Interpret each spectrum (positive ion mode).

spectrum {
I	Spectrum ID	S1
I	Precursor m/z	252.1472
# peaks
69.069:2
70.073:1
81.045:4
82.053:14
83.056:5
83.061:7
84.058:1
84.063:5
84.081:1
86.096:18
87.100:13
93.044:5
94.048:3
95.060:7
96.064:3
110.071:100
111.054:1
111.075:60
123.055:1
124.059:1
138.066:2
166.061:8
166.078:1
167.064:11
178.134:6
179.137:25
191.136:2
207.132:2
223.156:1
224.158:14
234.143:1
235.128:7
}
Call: Small ions: 110.071 C5H8N3+, 95.060 C5H7N2+, 86.096 C5H12N+. Possible markers: 110.071 (histidine immonium), 86.096 (leucine or isoleucine immonium). The spectrum may be mixed. Observed at 2.4 min. CE 50.

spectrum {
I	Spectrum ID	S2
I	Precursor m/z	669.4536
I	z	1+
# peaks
86.097:77 "C5H12N+"
169.134:53 "C9H17N2O+"
183.149:100 "C10H19N2O+"
211.144:84 "C11H19N2O2+"
245.185:55 "C12H25N2O3+"
}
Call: Best ion formula, uncertain: C33H61N6O8+. A better scan would help confirm this. Observed at 2.4 min. CE 50.

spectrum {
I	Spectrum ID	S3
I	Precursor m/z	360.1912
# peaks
56.049:4
58.065:1
61.011:2
69.070:2
70.065:100 "C4H8N+"
72.081:7 "C4H10N+"
84.044:5 "C4H6NO+"
86.096:19 "C5H12N+"
91.054:2
98.060:1
102.055:2
104.053:5
108.081:1
116.070:2
118.086:2
120.081:3
129.065:1
134.939:1
153.102:11 "C8H13N2O+"
183.113:1
197.128:2
201.105:6
201.123:2
215.139:3
217.134:2
263.139:9 "C14H19N2O3+"
}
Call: [M+H]+ of C19H25N3O4; probably Pro-Pro-Phe, O=C(O)C(Cc1ccccc1)NC(=O)C1CCCN1C(=O)C1CCCN1 or a near isomer. Likely class: Polypeptides. The spectrum may be mixed. Observed at 2.4 min. CE 50.
Chance of each structure for C19H25N3O4 [M+H]+: Pro-Pro-Phe, O=C(O)C(Cc1ccccc1)NC(=O)C1CCCN1C(=O)C1CCCN1, p=0.71; not listed, p=0.29

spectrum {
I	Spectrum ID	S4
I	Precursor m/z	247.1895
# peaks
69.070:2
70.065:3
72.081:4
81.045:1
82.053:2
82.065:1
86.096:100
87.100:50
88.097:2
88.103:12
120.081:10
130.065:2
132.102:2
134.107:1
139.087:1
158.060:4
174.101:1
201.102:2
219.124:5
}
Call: Small ions: 86.096 C5H12N+. Possible markers: 86.096 (leucine or isoleucine immonium). Observed at 2.4 min. CE 50.

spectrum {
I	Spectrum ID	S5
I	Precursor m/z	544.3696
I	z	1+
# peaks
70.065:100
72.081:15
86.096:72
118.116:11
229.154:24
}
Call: Small ions: 86.096 C5H12N+, 72.081 C4H10N+, 70.065 C4H8N+. Possible markers: 86.096 (leucine or isoleucine immonium), 70.065 (proline immonium). Observed at 2.4 min. CE 50.

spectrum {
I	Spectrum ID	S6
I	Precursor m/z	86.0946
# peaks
41.038:29 "C3H5+"
42.034:6 "C2H4N+"
43.054:34 "C3H7+"
44.049:100 "C2H6N+"
57.057:5
58.065:1
69.070:20 "C5H9+"
71.073:1
86.096:67 "C5H12N+ (precursor)"
}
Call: C5H12N+; most likely C5H11N as [M+H]+. No structure assigned. Observed at 2.4 min. CE 50.
Chance of each structure for C5H11N [M+H]+: Piperidine, C1CCNCC1, p=0.11; not listed, p=0.89

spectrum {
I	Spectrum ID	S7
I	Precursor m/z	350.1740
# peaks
55.054:15 "C4H7+"
56.049:24 "C3H6N+"
65.903:9
70.065:10 "C4H8N+"
72.081:90 "C4H10N+"
74.060:33 "C3H8NO+"
84.044:10 "C4H6NO+"
86.097:9 "C5H12N+"
101.071:33 "C4H9N2O+"
110.096:10 "C7H12N+"
120.081:68 "C8H10N+"
128.107:20 "C7H14NO+"
138.054:13 "C7H8NO2+"
173.128:100 "C8H17N2O2+"
237.121:48
251.137:12
}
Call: Best ion formula, uncertain: C14H28N3O5S+. Observed at 2.4 min. CE 50.
Chance of each structure for C14H27N3O5S [M+H]+: Thr-Val-Met, CSCCC(NC(=O)C(NC(=O)C(N)C(C)O)C(C)C)C(=O)O, p=0.30; not listed, p=0.70

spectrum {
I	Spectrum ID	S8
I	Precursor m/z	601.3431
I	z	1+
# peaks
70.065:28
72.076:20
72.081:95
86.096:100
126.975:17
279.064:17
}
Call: Small ions: 86.096 C5H12N+, 72.081 C4H10N+, 70.065 C4H8N+. Possible markers: 86.096 (leucine or isoleucine immonium), 70.065 (proline immonium). Observed at 2.4 min. CE 50.

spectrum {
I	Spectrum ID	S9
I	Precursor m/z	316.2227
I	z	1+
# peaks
55.054:8 "C4H7+"
72.081:100 "C4H10N+"
86.096:5 "C5H12N+"
171.149:17 "C9H19N2O+"
199.145:2
217.155:3
}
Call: [M+H]+ of C15H29N3O4; probably CC(C)C(N)C(=O)NC(C(=O)NC(C(=O)O)C(C)C)C(C)C or a near isomer. Likely class: Polypeptides. Observed at 2.5 min. CE 50.
Chance of each structure for C15H29N3O4 [M+H]+: CC(C)C(N)C(=O)NC(C(=O)NC(C(=O)O)C(C)C)C(C)C, p=0.77; not listed, p=0.23

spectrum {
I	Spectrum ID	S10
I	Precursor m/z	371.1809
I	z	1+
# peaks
55.054:15 "C4H7+"
68.049:6 "C4H6N+"
69.034:11 "C4H5O+"
69.070:29 "C5H9+"
70.065:54 "C4H8N+"
72.081:100 "C4H10N+"
85.028:11 "C4H5O2+"
85.089:8
86.096:88 "C5H12N+"
94.029:8 "C5H4NO+"
96.044:10 "C5H6NO+"
97.028:33 "C5H5O2+"
110.060:7 "C6H8NO+"
112.039:13 "C5H6NO2+"
113.023:28 "C5H5O3+"
114.055:7 "C5H8NO2+"
118.086:10 "C5H12NO2+"
122.096:6 "C8H12N+"
124.040:10 "C6H6NO2+"
126.055:9 "C6H8NO2+"
127.087:24 "C6H11N2O+"
134.097:6 "C9H12N+"
136.112:10 "C9H14N+"
140.108:6 "C8H14NO+"
150.091:9 "C9H12NO+"
152.107:6 "C9H14NO+"
155.081:19 "C7H11N2O2+"
158.044:6 "C6H8NO4+"
164.107:18 "C10H14NO+"
166.086:12 "C9H12NO2+"
168.102:32 "C9H14NO2+"
180.102:20 "C10H14NO2+"
182.118:27 "C10H16NO2+"
208.097:11 "C11H14NO3+"
212.091:15 "C10H14NO4+"
226.108:43 "C11H16NO4+"
}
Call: C17H27N2O7+; most likely C17H26N2O7 as [M+H]+. No structure assigned. Observed at 2.5 min. CE 50.

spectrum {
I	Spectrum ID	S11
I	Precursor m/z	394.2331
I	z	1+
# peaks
55.054:5 "C4H7+"
70.065:3
72.081:76 "C4H10N+"
84.081:3
86.096:60 "C5H12N+"
91.054:16 "C7H7+"
95.060:3
110.071:4 "C5H8N3+"
119.049:11 "C8H7O+"
120.081:6 "C8H10N+"
122.071:4 "C6H8N3+"
136.076:100 "C8H10NO+"
185.165:15 "C10H21N2O+"
229.176:3
235.144:20 "C13H19N2O2+"
}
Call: Tentatively Tyr-Val-Leu, CC(C)CC(NC(=O)C(NC(=O)C(N)Cc1ccc(O)cc1)C(C)C)C(=O)O or a related isomer (C20H31N3O5, [M+H]+). Observed at 2.5 min. CE 50.
Chance of each structure for C20H31N3O5 [M+H]+: Tyr-Val-Leu, CC(C)CC(NC(=O)C(NC(=O)C(N)Cc1ccc(O)cc1)C(C)C)C(=O)O, p=0.25; Tyr-Val-Ile, CCC(C)C(NC(=O)C(NC(=O)C(N)Cc1ccc(O)cc1)C(C)C)C(=O)O, p=0.07; not listed, p=0.68

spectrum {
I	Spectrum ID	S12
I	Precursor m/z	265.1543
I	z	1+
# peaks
55.054:2
72.081:14 "C4H10N+"
93.070:2
103.054:8 "C8H7+"
118.086:1
120.081:100 "C8H10N+"
}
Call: [M+H]+ of C14H20N2O3; probably Phenylalanylvaline, CC(C)C(NC(=O)C(N)Cc1ccccc1)C(=O)O or a near isomer. Likely class: Carboxylic acids and derivatives. Observed at 2.5 min. CE 50.
Chance of each structure for C14H20N2O3 [M+H]+: Phenylalanylvaline, CC(C)C(NC(=O)C(N)Cc1ccccc1)C(=O)O, p=0.79; not listed, p=0.21

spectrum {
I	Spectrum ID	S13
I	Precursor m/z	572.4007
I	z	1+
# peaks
70.065:100 "C4H8N+"
86.096:66 "C5H12N+"
280.731:14
300.250:16
364.391:20
442.709:16
}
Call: Best ion formula, uncertain: C28H54N5O7+. A better scan would help confirm this. Observed at 2.5 min. CE 50.

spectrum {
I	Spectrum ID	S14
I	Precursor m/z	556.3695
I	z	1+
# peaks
70.065:100 "C4H8N+"
72.081:13 "C4H10N+"
86.096:50 "C5H12N+"
209.799:12
213.084:11
271.794:11
322.144:12
}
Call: Best ion formula, uncertain: C27H50N5O7+. Observed at 2.5 min. CE 50.

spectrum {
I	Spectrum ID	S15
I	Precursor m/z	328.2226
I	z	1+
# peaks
55.054:9 "C4H7+"
69.070:1
70.065:53 "C4H8N+"
71.063:2
71.068:15
72.081:100 "C4H10N+"
73.084:2
86.096:77 "C5H12N+"
118.086:1
169.134:3
170.137:3
171.138:1
171.151:2
177.011:1
183.148:1
184.153:2
185.165:19 "C10H21N2O+"
213.158:1
231.171:4 "C11H23N2O3+"
285.274:1
}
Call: C16H30N3O4+; most likely C16H29N3O4 as [M+H]+. No structure assigned. Observed at 2.5 min. CE 50.

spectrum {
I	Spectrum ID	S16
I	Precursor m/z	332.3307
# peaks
55.054:1
56.049:3
58.065:39 "C3H8N+"
60.044:5
69.070:4 "C5H9+"
70.065:1
72.081:6 "C4H10N+"
74.060:9
84.045:2
86.096:40 "C5H12N+"
87.055:2
91.054:100 "C7H7+"
101.071:6
128.107:3
142.122:2
143.117:2
173.128:17
187.144:18
240.268:25 "C16H34N+"
332.331:43 "C23H42N+ (precursor)"
}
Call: [M]+ of C23H42N; probably Benzyl-dimethyl-tetradecylammonium, CCCCCCCCCCCCCC[N+](C)(C)Cc1ccccc1 or a near isomer. Likely class: Benzene and substituted derivatives. The spectrum may be mixed. Observed at 2.5 min. CE 50.
Chance of each structure for C23H42N [M]+: Benzyl-dimethyl-tetradecylammonium, CCCCCCCCCCCCCC[N+](C)(C)Cc1ccccc1, p=0.89; not listed, p=0.11

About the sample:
Mass spectrometer: Thermo Orbitrap Exploris 240
Run type: pooled QC
Sample metadata: material: Bacterial cells
Data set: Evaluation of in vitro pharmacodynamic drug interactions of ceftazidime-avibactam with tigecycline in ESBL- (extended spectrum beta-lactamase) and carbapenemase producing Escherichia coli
